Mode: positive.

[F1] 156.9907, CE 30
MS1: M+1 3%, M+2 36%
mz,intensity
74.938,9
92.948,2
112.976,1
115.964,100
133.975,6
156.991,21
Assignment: Reads as inorganic or metal-containing ion. (p = 0.80). RT 4.9 min.

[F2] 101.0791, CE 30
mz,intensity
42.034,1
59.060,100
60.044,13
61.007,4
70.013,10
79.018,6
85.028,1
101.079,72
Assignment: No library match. Formula: undetermined. The spectrum may be mixed. RT 4.9 min.

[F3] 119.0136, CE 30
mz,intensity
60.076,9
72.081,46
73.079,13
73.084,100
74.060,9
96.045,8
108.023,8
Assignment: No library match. Formula: undetermined. The spectrum may be mixed. RT 4.9 min.

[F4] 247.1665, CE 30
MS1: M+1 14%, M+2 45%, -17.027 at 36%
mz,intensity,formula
98.984,3,
124.087,100,C6H10N3+
128.121,2,
148.087,2,
165.113,3,
189.111,2,
225.043,4,
233.105,3,
Assignment: Best ion formula, uncertain: C12H19N6+. (p = 0.74). RT 4.9 min.

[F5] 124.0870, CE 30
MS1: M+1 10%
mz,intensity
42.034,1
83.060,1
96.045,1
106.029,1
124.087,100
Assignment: The ion is C6H10N3+. RT 4.9 min.

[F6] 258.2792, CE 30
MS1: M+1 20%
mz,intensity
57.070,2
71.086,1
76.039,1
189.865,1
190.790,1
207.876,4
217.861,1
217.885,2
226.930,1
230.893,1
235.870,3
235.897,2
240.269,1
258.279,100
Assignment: Best ion formula, uncertain: C16H36NO+. RT 4.9 min.

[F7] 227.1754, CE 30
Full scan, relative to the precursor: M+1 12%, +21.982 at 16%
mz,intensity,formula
83.086,4,
86.060,1,
86.096,5,C5H12N+
100.112,100,C6H14N+
139.087,2,
209.165,26,C12H21N2O+
227.175,34,precursor
Assignment: [M+H]+ of C12H22N2O2; best candidate, uncertain: 1,8-diazacyclotetradecane-2,7-dione, O=C1CCCCC(=O)NCCCCCCN1. (p = 0.53). RT 4.9 min.
Structure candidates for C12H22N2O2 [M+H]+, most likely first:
- 1,8-diazacyclotetradecane-2,7-dione, O=C1CCCCC(=O)NCCCCCCN1, p=0.53
- none of these, p=0.47

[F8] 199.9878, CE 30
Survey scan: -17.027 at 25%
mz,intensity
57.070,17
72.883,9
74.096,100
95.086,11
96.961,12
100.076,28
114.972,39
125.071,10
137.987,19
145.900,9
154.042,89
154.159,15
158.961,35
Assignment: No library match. Formula: undetermined. RT 4.9 min.

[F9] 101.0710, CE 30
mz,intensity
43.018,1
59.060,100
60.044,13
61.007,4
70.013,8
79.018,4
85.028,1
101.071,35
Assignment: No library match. Tentative formulas, best first: C4H9N2O+ (score 0.78, explains 65%). The first would be C4H8N2O as [M+H]+. If C4H9N2O+: peaks explained: 60.044 C2H6NO+, 59.060 C2H7N2+. Precursor loses C2H2O to 59.060. The spectrum may be mixed. RT 4.9 min.

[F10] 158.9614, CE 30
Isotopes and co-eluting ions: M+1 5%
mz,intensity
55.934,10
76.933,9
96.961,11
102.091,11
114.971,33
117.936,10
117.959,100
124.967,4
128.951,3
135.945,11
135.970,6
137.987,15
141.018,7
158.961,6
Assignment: Reads as inorganic or metal-containing ion. (p = 0.80). RT 4.9 min.

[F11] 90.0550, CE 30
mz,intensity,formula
44.049,100,C2H6N+
87.099,3,
90.055,49,precursor
Assignment: Likely formula C3H7NO2 ([M+H]+, ion C3H8NO2+). This scan alone may not settle the call. (p = 0.71) The spectrum may be mixed. RT 4.9 min.
Structure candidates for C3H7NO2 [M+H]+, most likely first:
- Alanine, CC(N)C(=O)O, p=0.25
- Sarcosine, CNCC(=O)O, p=0.03
- none of these, p=0.72

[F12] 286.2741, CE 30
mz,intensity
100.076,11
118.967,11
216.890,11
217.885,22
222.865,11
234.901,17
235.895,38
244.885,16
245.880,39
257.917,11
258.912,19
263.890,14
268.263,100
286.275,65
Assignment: The ion is C17H36NO2+. Some main peaks are unassigned, so the spectrum may be mixed. The spectrum may be mixed. RT 4.9 min.

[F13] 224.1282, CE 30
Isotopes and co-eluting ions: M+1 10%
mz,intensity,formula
58.065,10,C3H8N+
60.081,7,C3H10N+
93.070,13,C7H9+
121.065,16,C8H9O+
137.964,6,
138.972,6,
155.975,9,
156.983,11,
165.055,47,C9H9O3+
178.991,11,
179.999,6,
182.962,10,
200.972,19,
224.128,100,precursor
Assignment: The ion is C12H18NO3+. This scan alone may not settle the call. (p = 0.98). RT 4.9 min.

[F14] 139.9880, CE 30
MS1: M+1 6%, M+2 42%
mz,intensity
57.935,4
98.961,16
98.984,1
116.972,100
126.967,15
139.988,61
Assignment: Reads as inorganic or metal-containing ion. (p = 0.80). RT 4.9 min.

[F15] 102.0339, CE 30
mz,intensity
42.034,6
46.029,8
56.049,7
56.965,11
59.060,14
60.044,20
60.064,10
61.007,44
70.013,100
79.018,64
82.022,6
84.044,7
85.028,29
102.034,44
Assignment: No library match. Formula: undetermined. The spectrum may be mixed. RT 4.9 min.

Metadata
Organism or sample type: Lacticaseibacillus casei
Instrument: Thermo Orbitrap Exploris 120
Sample: genotype: wild type; treatment: hydrogen peroxide oxidative stress; material: bacterial cells; time: 2 hours; dose: 1.5 mM; method: positive ion mode, reversed phase; medium: MRS
Dataset: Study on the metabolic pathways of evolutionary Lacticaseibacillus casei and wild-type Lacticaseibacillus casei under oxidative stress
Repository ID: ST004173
